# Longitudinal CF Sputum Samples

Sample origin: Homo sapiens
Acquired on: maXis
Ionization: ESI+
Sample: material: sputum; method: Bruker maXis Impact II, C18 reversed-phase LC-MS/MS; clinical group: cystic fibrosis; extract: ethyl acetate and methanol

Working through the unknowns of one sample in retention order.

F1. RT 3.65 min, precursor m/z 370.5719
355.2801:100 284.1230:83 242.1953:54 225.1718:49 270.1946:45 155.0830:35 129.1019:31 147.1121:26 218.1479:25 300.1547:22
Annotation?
Low-mass fragments fit 147.1121 C6H15N2O2+, 129.1019 C6H13N2O+. No formula scored well. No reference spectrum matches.

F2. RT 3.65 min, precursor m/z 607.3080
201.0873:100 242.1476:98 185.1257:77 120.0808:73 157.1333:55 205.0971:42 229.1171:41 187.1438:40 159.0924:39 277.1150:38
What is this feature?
C28H43N6O9+; most likely C28H42N6O9 as [M+H]+. No structure assigned. (p = 0.73).
Annotated peaks: m/z 242.1476 C9H18N6O2+•; m/z 229.1171 C10H17N2O4+; m/z 205.0971 C11H13N2O2+; m/z 187.1438 C9H19N2O2+; m/z 157.1333 C8H17N2O+; m/z 120.0808 C8H10N+
Chance of each structure for C28H42N6O9 [M+H]+: CC(C)CC(NC(=O)C(C)N)C(=O)NCC(=O)NC(Cc1ccccc1)C(=O)NC(CCC(=O)O)C(=O)NC(C)C(=O)O (in silico): 0.11; something else: 0.89

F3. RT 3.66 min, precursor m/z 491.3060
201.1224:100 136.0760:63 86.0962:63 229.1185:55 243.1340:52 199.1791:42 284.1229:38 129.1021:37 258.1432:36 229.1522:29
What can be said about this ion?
Low-mass fragments fit 136.0760 C8H10NO+, 129.1021 C6H13N2O+, 86.0962 C5H12N+. No formula scored well. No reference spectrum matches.

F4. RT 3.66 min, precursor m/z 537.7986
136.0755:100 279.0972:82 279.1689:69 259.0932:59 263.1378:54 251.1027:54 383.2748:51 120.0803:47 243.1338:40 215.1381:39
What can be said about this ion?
Low-mass fragments fit 136.0755 C8H10NO+, 120.0803 C8H10N+. No formula scored well. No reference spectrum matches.

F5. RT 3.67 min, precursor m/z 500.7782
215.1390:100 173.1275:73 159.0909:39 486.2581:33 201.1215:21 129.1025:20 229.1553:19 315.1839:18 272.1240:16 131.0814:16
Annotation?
Low-mass fragments fit 159.0909 C10H11N2+, 131.0814 C5H11N2O2+, 129.1025 C6H13N2O+. No formula scored well. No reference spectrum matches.

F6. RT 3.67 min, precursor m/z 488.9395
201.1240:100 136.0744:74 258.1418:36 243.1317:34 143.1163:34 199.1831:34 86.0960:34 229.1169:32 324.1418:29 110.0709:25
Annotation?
Low-mass fragments fit 110.0709 C5H8N3+, 86.0960 C5H12N+. No formula scored well. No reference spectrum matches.

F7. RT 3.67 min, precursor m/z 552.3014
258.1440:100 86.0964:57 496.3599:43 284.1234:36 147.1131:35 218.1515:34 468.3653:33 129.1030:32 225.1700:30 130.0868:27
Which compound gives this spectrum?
Tentative composition C26H42N5O8+. (p = 0.56).
Annotated peaks: m/z 284.1234 C12H18N3O5+; m/z 258.1440 C11H20N3O4+; m/z 225.1700 C11H21N4O+; m/z 147.1131 C6H15N2O2+; m/z 130.0868 C6H12NO2+; m/z 86.0964 C5H12N+

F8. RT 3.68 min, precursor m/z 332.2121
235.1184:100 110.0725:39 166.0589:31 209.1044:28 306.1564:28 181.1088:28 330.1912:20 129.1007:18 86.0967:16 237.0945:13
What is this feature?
Low-mass fragments fit 86.0967 C5H12N+. No formula scored well. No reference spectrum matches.

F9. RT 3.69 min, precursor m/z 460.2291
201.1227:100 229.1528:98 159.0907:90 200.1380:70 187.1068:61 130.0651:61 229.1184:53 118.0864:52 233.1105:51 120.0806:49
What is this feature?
Low-mass fragments fit 159.0907 C10H11N2+, 130.0651 C9H8N+, 120.0806 C8H10N+, 118.0864 C5H12NO2+. No formula scored well. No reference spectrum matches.

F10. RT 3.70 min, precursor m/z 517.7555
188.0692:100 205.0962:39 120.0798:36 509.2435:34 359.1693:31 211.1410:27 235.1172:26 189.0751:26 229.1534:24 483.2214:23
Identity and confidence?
Low-mass fragments fit 120.0798 C8H10N+. No formula scored well. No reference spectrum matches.

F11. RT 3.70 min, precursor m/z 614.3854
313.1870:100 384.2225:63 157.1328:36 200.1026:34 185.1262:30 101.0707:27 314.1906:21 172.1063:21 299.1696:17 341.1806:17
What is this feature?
Tentatively CCC(C)C(NC(=O)C(NC(=O)C(C)NC(=O)C(C)N)C(C)C)C(=O)NC(CCC(N)=O)C(=O)NC(CC(C)C)C(=O)O or a related isomer (C28H51N7O8, [M+H]+). Class: Carboxylic acids and derivatives. (p = 0.51).
Annotated peaks: m/z 384.2225 C17H30N5O5+; m/z 341.1806 C15H25N4O5+; m/z 313.1870 C14H25N4O4+; m/z 200.1026 C8H14N3O3+; m/z 157.1328 C8H17N2O+; m/z 101.0707 C4H9N2O+

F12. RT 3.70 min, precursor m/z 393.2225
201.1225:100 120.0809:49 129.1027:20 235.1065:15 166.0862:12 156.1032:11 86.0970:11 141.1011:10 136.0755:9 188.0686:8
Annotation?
Low-mass fragments fit 166.0862 C9H12NO2+, 136.0755 C8H10NO+, 120.0809 C8H10N+. No formula scored well. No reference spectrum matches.

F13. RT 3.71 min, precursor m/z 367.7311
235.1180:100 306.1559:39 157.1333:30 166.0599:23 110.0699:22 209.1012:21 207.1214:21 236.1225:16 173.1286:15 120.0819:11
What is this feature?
Low-mass fragments fit 157.1333 C8H17N2O+. No formula scored well. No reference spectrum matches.

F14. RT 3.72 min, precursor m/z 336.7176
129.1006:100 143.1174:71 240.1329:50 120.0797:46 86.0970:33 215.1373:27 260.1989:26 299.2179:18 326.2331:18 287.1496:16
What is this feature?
No formula scored well. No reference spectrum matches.

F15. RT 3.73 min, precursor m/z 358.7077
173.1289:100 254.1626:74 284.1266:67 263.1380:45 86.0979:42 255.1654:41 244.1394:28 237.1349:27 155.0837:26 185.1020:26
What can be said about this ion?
No formula scored well. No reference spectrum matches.

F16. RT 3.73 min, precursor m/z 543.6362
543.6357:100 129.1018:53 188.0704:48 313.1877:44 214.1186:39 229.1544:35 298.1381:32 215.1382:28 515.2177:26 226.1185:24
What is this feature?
Low-mass fragments fit 129.1018 C6H13N2O+. No formula scored well. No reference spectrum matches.

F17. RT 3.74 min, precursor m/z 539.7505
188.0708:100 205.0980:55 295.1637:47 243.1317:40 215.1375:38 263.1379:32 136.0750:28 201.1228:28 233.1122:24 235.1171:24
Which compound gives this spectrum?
No formula scored well. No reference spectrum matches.

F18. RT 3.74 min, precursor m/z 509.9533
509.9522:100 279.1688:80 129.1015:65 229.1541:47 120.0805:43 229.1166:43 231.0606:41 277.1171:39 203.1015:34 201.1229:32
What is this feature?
Low-mass fragments fit 120.0805 C8H10N+. No formula scored well. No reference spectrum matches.

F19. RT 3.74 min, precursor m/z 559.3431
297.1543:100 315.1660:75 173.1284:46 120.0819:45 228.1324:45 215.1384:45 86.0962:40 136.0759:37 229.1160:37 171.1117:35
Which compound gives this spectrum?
Tentative composition C25H47N6O8+. (p = 0.57).
Annotated peaks: m/z 315.1660 C13H23N4O5+; m/z 229.1160 C8H15N5O3+•; m/z 228.1324 C8H16N6O2+•; m/z 215.1384 C10H19N2O3+; m/z 173.1284 C8H17N2O2+; m/z 171.1117 C8H15N2O2+; m/z 136.0759 C8H10NO+; m/z 86.0962 C5H12N+

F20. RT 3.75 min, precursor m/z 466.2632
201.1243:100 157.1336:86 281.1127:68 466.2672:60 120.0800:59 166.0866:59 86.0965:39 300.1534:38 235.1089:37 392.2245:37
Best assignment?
Low-mass fragments fit 166.0866 C9H12NO2+, 157.1336 C8H17N2O+, 120.0800 C8H10N+, 86.0965 C5H12N+. No formula scored well. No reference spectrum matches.

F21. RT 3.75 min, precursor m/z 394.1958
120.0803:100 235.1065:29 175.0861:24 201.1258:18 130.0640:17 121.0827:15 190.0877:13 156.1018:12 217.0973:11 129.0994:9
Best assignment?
Tentatively Asp-Leu-Phe, CC(C)CC(NC(=O)C(N)CC(=O)O)C(=O)NC(Cc1ccccc1)C(=O)O or a related isomer (C19H27N3O6, [M+H]+). Class: Polypeptides. (p = 0.52).
Annotated peaks: m/z 235.1065 C12H15N2O3+; m/z 217.0973 C12H13N2O2+; m/z 201.1258 C12H15N3+•; m/z 175.0861 C10H11N2O+; m/z 156.1018 C8H14NO2+; m/z 130.0640 C9H8N+; m/z 120.0803 C8H10N+

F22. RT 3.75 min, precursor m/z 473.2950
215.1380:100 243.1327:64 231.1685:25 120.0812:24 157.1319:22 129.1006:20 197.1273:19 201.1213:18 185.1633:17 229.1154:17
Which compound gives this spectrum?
C22H41N4O7+; most likely C22H40N4O7 as [M+H]+. No structure assigned. A better scan would help confirm this. (p = 0.90).
Annotated peaks: m/z 243.1327 C11H19N2O4+; m/z 215.1380 C10H19N2O3+; m/z 197.1273 C10H17N2O2+; m/z 120.0812 C8H10N+

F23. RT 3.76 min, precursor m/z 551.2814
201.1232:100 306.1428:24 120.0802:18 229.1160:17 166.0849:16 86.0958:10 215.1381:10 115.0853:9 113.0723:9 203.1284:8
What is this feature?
C25H39N6O8+; most likely C25H38N6O8 as [M+H]+. No structure assigned. (p = 0.80).
Annotated peaks: m/z 229.1160 C8H15N5O3+•; m/z 215.1381 C10H19N2O3+; m/z 201.1232 C9H17N2O3+; m/z 166.0849 C9H12NO2+; m/z 120.0802 C8H10N+; m/z 86.0958 C5H12N+

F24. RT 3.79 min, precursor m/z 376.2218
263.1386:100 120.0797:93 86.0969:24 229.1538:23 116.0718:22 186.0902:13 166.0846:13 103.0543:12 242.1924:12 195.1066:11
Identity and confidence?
Tentative composition C20H30N3O4+. (p = 0.62).
Annotated peaks: m/z 263.1386 C14H19N2O3+; m/z 229.1538 C11H21N2O3+; m/z 186.0902 C12H12NO+; m/z 120.0797 C8H10N+; m/z 103.0543 C8H7+; m/z 86.0969 C5H12N+
Chance of each structure for C20H29N3O4 [M+H]+: Leu-Phe-Pro, CC(C)CC(N)C(=O)NC(Cc1ccccc1)C(=O)N1CCCC1C(=O)O: 0.15; Ile-Phe-Pro, CCC(C)C(N)C(=O)NC(Cc1ccccc1)C(=O)N1CCCC1C(=O)O: 0.13; Phe-Pro-Ile, CCC(C)C(NC(=O)C1CCCN1C(=O)C(N)Cc1ccccc1)C(=O)O: 0.12; Leu-Pro-Phe, CC(C)CC(N)C(=O)N1CCCC1C(=O)NC(Cc1ccccc1)C(=O)O: 0.05; Ile-Pro-Phe, CCC(C)C(N)C(=O)N1CCCC1C(=O)NC(Cc1ccccc1)C(=O)O: 0.04; something else: 0.51

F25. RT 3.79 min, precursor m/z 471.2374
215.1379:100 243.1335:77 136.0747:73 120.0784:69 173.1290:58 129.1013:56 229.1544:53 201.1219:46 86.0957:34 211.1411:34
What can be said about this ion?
Low-mass fragments fit 86.0957 C5H12N+. No formula scored well. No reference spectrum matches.

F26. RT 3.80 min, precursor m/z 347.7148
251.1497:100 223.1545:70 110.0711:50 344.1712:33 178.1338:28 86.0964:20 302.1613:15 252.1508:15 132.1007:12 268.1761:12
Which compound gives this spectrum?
Low-mass fragments fit 110.0711 C5H8N3+, 86.0964 C5H12N+. No formula scored well. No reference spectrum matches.

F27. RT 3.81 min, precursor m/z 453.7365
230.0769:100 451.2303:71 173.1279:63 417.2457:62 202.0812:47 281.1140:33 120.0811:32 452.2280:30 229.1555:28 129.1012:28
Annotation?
Low-mass fragments fit 120.0811 C8H10N+. No formula scored well. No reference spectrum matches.

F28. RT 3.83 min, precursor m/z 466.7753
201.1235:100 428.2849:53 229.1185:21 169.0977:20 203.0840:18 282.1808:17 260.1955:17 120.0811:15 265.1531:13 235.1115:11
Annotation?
Low-mass fragments fit 120.0811 C8H10N+. No formula scored well. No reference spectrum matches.

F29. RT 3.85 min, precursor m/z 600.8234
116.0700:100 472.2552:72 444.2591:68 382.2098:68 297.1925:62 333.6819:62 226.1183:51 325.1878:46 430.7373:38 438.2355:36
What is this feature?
Low-mass fragments fit 116.0700 C5H10NO2+. No formula scored well. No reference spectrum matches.

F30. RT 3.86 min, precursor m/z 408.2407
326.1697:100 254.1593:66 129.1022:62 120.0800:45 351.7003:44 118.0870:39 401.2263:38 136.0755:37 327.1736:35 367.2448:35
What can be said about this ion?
Low-mass fragments fit 136.0755 C8H10NO+, 129.1022 C6H13N2O+, 120.0800 C8H10N+. No formula scored well. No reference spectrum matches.

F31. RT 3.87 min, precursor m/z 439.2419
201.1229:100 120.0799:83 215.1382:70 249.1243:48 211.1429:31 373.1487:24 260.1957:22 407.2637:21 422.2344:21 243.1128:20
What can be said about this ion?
Tentative composition C22H35N2O7+. A better scan would help confirm this.

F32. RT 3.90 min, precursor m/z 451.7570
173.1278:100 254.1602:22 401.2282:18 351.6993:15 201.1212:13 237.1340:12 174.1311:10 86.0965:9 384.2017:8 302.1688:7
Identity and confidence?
Low-mass fragments fit 86.0965 C5H12N+. No formula scored well. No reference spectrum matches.

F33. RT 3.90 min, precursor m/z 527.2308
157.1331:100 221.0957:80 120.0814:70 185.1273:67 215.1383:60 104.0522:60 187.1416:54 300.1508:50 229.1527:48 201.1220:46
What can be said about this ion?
Low-mass fragments fit 157.1331 C8H17N2O+. No formula scored well. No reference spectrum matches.

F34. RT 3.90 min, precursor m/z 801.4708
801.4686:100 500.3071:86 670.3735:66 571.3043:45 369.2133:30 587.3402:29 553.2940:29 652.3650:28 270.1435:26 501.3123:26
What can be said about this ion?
Tentative composition C36H65N8O12+. (p = 0.56).
Annotated peaks: m/z 801.4686 C36H65N8O12+ precursor; m/z 670.3735 C30H52N7O10+; m/z 571.3043 C20H43N8O11+; m/z 270.1435 C12H20N3O4+
